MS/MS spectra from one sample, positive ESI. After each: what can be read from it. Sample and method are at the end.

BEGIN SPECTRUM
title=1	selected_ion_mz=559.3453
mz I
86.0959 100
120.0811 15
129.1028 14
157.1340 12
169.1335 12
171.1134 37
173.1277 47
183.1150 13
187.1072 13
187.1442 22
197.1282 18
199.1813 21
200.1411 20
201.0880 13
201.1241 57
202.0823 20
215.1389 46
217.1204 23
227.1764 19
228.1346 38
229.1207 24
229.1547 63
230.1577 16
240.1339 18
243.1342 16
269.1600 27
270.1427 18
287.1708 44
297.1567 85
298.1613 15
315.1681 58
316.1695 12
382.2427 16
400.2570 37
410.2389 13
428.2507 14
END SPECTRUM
C25H47N6O8+; most likely C25H46N6O8 as [M+H]+. No structure assigned. A better scan would help confirm this. Confidence 0.89. tR 4.1 min.
Peak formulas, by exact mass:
- 428.2507 = C19H34N5O6+
- 410.2389 = C19H32N5O5+
- 315.1681 = C15H25NO6+•
- 287.1708 = C12H23N4O4+
- 240.1339 = C11H18N3O3+
- 229.1547 = C11H21N2O3+
- 229.1207 = C13H15N3O+•
- 228.1346 = C10H18N3O3+
- 227.1764 = C12H23N2O2+
- 215.1389 = C10H19N2O3+
- 202.0823 = C7H12N3O4+
- 201.1241 = C9H17N2O3+
- 201.0880 = C9H9N6+
- 199.1813 = C11H23N2O+
- 197.1282 = C10H17N2O2+
- 187.1442 = C9H19N2O2+
- 187.1072 = C8H15N2O3+
- 173.1277 = C8H17N2O2+
- 171.1134 = C8H15N2O2+
- 169.1335 = C9H17N2O+
- 157.1340 = C8H17N2O+
- 129.1028 = C6H13N2O+
- 120.0811 = C8H10N+
- 86.0959 = C5H12N+

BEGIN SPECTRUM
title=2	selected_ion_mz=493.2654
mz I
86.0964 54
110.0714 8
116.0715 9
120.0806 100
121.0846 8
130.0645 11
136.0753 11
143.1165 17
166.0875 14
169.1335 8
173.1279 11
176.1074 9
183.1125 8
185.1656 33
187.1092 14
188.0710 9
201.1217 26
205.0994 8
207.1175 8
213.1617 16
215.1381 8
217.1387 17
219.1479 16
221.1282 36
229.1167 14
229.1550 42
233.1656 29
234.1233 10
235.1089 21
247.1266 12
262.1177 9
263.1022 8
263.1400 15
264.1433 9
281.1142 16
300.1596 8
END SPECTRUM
C24H37N4O7+; most likely C24H36N4O7 as [M+H]+. No structure assigned. Confidence 0.83. tR 4.1 min.
Peak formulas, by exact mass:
- 300.1596 = C18H22NO3+
- 281.1142 = C13H17N2O5+
- 264.1433 = C11H22NO6+
- 263.1400 = C14H19N2O3+
- 263.1022 = C13H15N2O4+
- 262.1177 = C13H16N3O3+
- 234.1233 = C12H16N3O2+
- 233.1656 = C14H21N2O+
- 229.1550 = C11H21N2O3+
- 221.1282 = C12H17N2O2+
- 219.1479 = C13H19N2O+
- 215.1381 = C10H19N2O3+
- 207.1175 = C16H15+
- 188.0710 = C11H10NO2+
- 187.1092 = C11H13N3+•
- 185.1656 = C10H21N2O+
- 183.1125 = C9H15N2O2+
- 176.1074 = C11H14NO+
- 173.1279 = C8H17N2O2+
- 169.1335 = C9H17N2O+
- 136.0753 = C8H10NO+
- 130.0645 = C9H8N+
- 120.0806 = C8H10N+
- 116.0715 = C5H10NO2+
- 110.0714 = C5H8N3+
- 86.0964 = C5H12N+

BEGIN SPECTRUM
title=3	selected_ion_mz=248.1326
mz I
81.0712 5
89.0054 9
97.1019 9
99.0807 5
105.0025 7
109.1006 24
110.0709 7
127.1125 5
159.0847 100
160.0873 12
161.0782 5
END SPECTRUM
Small ions: 109.1006 C8H13+, 97.1019 C7H13+. tR 4.2 min.

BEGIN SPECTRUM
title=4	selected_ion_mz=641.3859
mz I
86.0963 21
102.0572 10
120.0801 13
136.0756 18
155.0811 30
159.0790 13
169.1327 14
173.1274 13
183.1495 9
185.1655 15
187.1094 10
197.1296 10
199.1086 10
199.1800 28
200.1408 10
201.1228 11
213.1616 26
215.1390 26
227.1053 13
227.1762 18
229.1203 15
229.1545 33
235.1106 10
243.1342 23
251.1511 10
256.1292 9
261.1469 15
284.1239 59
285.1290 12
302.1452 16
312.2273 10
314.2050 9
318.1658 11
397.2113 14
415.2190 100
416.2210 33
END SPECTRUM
C30H53N6O9+; most likely C30H52N6O9 as [M+H]+. No structure assigned. A better scan would help confirm this. Confidence 0.83. tR 4.2 min.
Peak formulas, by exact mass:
- 415.2190 = C18H31N4O7+
- 397.2113 = C20H31NO7+•
- 318.1658 = C13H24N3O6+
- 312.2273 = C16H30N3O3+
- 284.1239 = C12H18N3O5+
- 256.1292 = C11H18N3O4+
- 235.1106 = C17H15O+
- 229.1545 = C11H21N2O3+
- 229.1203 = C11H13N6+
- 227.1762 = C12H23N2O2+
- 215.1390 = C10H19N2O3+
- 201.1228 = C9H17N2O3+
- 199.1800 = C11H23N2O+
- 199.1086 = C9H15N2O3+
- 185.1655 = C10H21N2O+
- 183.1495 = C10H19N2O+
- 173.1274 = C8H17N2O2+
- 169.1327 = C9H17N2O+
- 159.0790 = C9H9N3+•
- 155.0811 = C7H11N2O2+
- 136.0756 = C8H10NO+
- 120.0801 = C8H10N+
- 86.0963 = C5H12N+

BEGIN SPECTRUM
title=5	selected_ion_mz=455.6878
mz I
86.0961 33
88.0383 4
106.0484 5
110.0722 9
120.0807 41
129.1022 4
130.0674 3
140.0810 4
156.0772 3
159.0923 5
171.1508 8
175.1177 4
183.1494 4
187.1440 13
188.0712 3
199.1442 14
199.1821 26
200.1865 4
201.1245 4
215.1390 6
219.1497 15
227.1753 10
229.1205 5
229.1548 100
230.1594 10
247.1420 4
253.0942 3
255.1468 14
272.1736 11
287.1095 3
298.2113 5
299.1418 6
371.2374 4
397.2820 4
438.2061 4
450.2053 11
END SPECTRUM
Small ions: 120.0807 C8H10N+, 86.0961 C5H12N+. Commonly read as 120.0807 (phenylalanine immonium), 86.0961 (leucine or isoleucine immonium), though other structures fit. tR 4.2 min.

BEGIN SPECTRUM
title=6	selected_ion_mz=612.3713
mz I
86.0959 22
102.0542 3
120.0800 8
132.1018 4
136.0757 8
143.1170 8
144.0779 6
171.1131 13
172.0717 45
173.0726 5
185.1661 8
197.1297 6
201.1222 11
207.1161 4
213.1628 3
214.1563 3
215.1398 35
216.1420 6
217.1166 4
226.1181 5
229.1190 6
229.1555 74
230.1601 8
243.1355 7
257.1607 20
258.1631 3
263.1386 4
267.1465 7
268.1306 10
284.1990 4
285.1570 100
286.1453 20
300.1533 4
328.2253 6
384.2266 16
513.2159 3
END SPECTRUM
C28H50N7O8+; most likely C28H49N7O8 as [M+H]+. No structure assigned. Confidence 0.88. tR 4.3 min.
Peak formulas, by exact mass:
- 384.2266 = C19H32N2O6+•
- 268.1306 = C13H14N7+
- 257.1607 = C11H21N4O3+
- 243.1355 = C12H15N6+
- 229.1555 = C11H21N2O3+
- 226.1181 = C10H16N3O3+
- 215.1398 = C10H19N2O3+
- 172.0717 = C6H10N3O3+
- 171.1131 = C8H15N2O2+
- 143.1170 = C7H15N2O+
- 136.0757 = C8H10NO+
- 120.0800 = C8H10N+
- 86.0959 = C5H12N+

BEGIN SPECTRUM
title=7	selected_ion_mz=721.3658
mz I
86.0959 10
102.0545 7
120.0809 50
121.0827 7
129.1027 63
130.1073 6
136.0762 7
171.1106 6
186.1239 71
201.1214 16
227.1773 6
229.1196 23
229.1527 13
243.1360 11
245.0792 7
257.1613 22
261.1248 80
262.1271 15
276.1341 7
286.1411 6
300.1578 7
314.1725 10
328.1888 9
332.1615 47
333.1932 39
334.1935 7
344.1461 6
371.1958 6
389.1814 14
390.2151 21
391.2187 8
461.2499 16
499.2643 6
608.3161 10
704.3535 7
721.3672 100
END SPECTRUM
C36H49N8O8+; most likely C36H48N8O8 as [M+H]+. No structure assigned. Confidence 0.89. tR 4.3 min.
Peak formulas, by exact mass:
- 721.3672 = C36H49N8O8+ (precursor)
- 608.3161 = C31H42N7O6+
- 461.2499 = C22H33N6O5+
- 314.1725 = C15H20N7O+
- 286.1411 = C13H16N7O+
- 276.1341 = C14H18N3O3+
- 261.1248 = C17H15N3+•
- 257.1613 = C11H21N4O3+
- 243.1360 = C12H15N6+
- 229.1196 = C11H13N6+
- 186.1239 = C8H16N3O2+
- 136.0762 = C8H10NO+
- 129.1027 = C6H13N2O+
- 120.0809 = C8H10N+
- 102.0545 = C4H8NO2+
- 86.0959 = C5H12N+

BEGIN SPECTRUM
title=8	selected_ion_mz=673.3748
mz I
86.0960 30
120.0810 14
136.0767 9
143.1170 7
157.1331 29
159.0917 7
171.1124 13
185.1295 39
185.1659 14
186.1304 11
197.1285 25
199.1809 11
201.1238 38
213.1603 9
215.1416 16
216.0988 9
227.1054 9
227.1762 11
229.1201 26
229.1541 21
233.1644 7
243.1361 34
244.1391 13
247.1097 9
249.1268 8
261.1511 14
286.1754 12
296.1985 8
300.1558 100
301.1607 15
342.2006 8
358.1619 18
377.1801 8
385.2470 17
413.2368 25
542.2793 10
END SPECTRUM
C30H53N6O11+; most likely C30H52N6O11 as [M+H]+. No structure assigned. A better scan would help confirm this. Confidence 0.77. tR 4.3 min.
Peak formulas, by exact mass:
- 542.2793 = C24H40N5O9+
- 385.2470 = C23H33N2O3+
- 300.1558 = C13H22N3O5+
- 286.1754 = C13H24N3O4+
- 261.1511 = C19H19N+•
- 249.1268 = C18H17O+
- 233.1644 = C14H21N2O+
- 229.1541 = C11H21N2O3+
- 229.1201 = C11H13N6+
- 227.1762 = C12H23N2O2+
- 215.1416 = C13H17N3+•
- 213.1603 = C11H21N2O2+
- 201.1238 = C9H17N2O3+
- 199.1809 = C11H23N2O+
- 197.1285 = C10H17N2O2+
- 171.1124 = C8H15N2O2+
- 159.0917 = C10H11N2+
- 157.1331 = C8H17N2O+
- 143.1170 = C7H15N2O+
- 120.0810 = C8H10N+
- 86.0960 = C5H12N+

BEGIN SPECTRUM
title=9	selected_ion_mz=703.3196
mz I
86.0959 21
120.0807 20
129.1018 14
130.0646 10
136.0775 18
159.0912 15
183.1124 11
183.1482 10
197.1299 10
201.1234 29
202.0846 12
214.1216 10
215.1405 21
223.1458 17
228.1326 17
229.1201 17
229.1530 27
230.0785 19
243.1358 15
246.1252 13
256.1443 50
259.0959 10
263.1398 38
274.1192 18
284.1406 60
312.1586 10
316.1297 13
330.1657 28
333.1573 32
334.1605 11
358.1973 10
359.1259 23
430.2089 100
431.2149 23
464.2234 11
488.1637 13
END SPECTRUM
Best ion formula, uncertain: C35H43N8O8+. Confidence 0.56. tR 4.3 min.
Peak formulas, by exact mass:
- 430.2089 = C21H28N5O5+
- 312.1586 = C19H22NO3+
- 274.1192 = C14H16N3O3+
- 263.1398 = C14H19N2O3+
- 259.0959 = C15H15O4+
- 256.1443 = C15H18N3O+
- 246.1252 = C15H18O3+•
- 243.1358 = C12H15N6+
- 230.0785 = C9H8N7O+
- 229.1201 = C11H13N6+
- 228.1326 = C8H16N6O2+•
- 215.1405 = C13H17N3+•
- 214.1216 = C14H16NO+
- 202.0846 = C10H10N4O+•
- 201.1234 = C9H17N2O3+
- 183.1482 = C10H19N2O+
- 183.1124 = C9H15N2O2+
- 159.0912 = C10H11N2+
- 130.0646 = C9H8N+
- 129.1018 = C6H13N2O+
- 120.0807 = C8H10N+
- 86.0959 = C5H12N+
Possible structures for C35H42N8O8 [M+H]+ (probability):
- NC(=O)CCC(NC(=O)C(Cc1c[nH]c2ccccc12)NC(=O)C1CCCN1C(=O)C(Cc1c[nH]c2ccccc12)NC(=O)C(N)CO)C(=O)O: 14%
- other: 86%

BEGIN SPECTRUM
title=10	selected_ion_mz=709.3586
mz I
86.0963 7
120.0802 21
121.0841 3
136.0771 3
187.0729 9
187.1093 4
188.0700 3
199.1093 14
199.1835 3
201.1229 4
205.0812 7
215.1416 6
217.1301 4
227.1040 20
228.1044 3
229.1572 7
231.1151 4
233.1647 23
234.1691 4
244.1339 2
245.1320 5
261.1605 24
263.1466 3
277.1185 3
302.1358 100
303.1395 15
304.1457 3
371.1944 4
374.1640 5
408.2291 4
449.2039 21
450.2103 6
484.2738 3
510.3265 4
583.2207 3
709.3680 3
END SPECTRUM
Small ions: 120.0802 C8H10N+, 86.0963 C5H12N+. Commonly read as 120.0802 (phenylalanine immonium), though other structures fit. tR 4.4 min.

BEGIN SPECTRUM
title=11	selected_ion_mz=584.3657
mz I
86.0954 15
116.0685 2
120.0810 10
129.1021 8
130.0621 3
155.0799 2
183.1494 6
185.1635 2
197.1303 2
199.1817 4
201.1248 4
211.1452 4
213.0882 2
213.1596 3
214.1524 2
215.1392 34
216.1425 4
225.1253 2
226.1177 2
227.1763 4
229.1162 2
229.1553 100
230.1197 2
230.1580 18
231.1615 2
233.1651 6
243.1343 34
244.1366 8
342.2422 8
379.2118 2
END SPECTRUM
C28H50N5O8+; most likely C28H49N5O8 as [M+H]+. No structure assigned. Confidence 0.88. tR 4.4 min.
Peak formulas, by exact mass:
- 342.2422 = C22H32NO2+
- 243.1343 = C11H19N2O4+
- 233.1651 = C14H21N2O+
- 229.1553 = C11H21N2O3+
- 215.1392 = C10H19N2O3+
- 183.1494 = C10H19N2O+
- 129.1021 = C6H13N2O+
- 120.0810 = C8H10N+
- 86.0954 = C5H12N+

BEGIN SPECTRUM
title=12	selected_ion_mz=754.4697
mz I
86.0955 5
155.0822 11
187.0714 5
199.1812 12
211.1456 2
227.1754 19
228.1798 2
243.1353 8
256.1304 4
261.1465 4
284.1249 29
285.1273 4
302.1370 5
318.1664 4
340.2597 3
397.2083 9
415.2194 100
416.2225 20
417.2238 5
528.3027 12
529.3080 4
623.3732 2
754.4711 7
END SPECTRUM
Best ion formula, uncertain: C36H64N7O10+. Confidence 0.69. tR 4.5 min.
Peak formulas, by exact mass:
- 754.4711 = C36H64N7O10+ (precursor)
- 528.3027 = C24H42N5O8+
- 415.2194 = C18H31N4O7+
- 243.1353 = C12H15N6+
- 227.1754 = C12H23N2O2+
- 199.1812 = C11H23N2O+
- 187.0714 = C7H11N2O4+
- 155.0822 = C7H11N2O2+
- 86.0955 = C5H12N+

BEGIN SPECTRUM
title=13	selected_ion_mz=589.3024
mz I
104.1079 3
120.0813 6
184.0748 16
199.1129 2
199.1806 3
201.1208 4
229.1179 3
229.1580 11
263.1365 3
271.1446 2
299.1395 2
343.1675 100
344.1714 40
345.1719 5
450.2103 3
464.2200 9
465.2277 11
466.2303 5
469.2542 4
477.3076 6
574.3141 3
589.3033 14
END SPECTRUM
Tentatively C=CC1=C(C)C(CC2=NC(=Cc3[nH]c(CC4NC(=O)C(C)=C4CC)c(C)c3CCC(=O)O)C(CCC(=O)O)=C2C)NC1=O (C33H40N4O6, [M+H]+). Confidence 0.51. tR 4.7 min.
Peak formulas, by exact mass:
- 589.3033 = C33H41N4O6+ (precursor)
- 465.2277 = C28H33O6+
- 229.1580 = C16H21O+
- 184.0748 = C12H10NO+
- 120.0813 = C8H10N+
Possible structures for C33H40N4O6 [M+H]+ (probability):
- C=CC1=C(C)C(CC2=NC(=Cc3[nH]c(CC4NC(=O)C(C)=C4CC)c(C)c3CCC(=O)O)C(CCC(=O)O)=C2C)NC1=O: 51%
- other: 49%

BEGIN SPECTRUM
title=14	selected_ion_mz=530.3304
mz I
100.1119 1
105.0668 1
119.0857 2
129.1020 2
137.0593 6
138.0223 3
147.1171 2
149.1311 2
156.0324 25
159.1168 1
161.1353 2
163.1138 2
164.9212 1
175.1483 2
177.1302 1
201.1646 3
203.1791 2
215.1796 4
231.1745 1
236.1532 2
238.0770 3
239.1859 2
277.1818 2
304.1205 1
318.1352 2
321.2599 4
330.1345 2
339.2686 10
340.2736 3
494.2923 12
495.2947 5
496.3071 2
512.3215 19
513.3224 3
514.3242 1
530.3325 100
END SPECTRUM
Small ions: 159.1168 C12H15+, 147.1171 C11H15+, 119.0857 C9H11+, 100.1119 C6H14N+. tR 4.9 min.

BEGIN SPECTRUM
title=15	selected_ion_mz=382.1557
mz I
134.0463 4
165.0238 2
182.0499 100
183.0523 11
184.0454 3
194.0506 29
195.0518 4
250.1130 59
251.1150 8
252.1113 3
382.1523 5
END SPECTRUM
[M+H]+ of C16H23N5O4S, probably CSc1nc(NCC=C(C)C)c2ncn(C3OC(CO)C(O)C3O)c2n1. Likely class: Purine nucleosides. Confidence 0.75. tR 5.1 min.
Peak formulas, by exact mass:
- 382.1523 = C16H24N5O4S+ (precursor)
- 194.0506 = C9H10N2OS+•
- 182.0499 = C6H8N5S+
Possible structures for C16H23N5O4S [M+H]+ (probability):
- CSc1nc(NCC=C(C)C)c2ncn(C3OC(CO)C(O)C3O)c2n1: 75%
- other: 25%

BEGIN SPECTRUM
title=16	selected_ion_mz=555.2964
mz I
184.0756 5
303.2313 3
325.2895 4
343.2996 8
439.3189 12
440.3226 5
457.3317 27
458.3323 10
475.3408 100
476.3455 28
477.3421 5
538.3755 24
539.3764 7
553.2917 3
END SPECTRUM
[M+Na]+ of C27H48O8S; a weak lead is 5b-Cyprinol sulfate, CC(CCCC(CO)COS(=O)(=O)O)C1CCC2C3C(O)CC4CC(O)CCC4(C)C3CC(O)C12C or something close to it. Likely class: Steroids and steroid derivatives. Confidence 0.51. tR 5.6 min.
Peak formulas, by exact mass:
- 475.3408 = C27H48NaO5+
- 439.3189 = C24H48NaO3S+
- 343.2996 = C24H39O+

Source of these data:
Source: Kyphosus vaigiensis
Mass spectrometer: maXis
Preparation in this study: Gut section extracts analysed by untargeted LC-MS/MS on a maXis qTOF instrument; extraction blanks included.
Study design: Untargeted metabolomics of gut sections from Kyphosus fish fed monodiets of seaweeds (Sargassum, Gracilaria or a mixture) in captivity, compared with wild-caught fish. The design compares diets and gut sections.
Sample: setting: farmed; material: gut (foregut or midgut); treatment: mixed Sargassum and Gracilaria diet
Dataset: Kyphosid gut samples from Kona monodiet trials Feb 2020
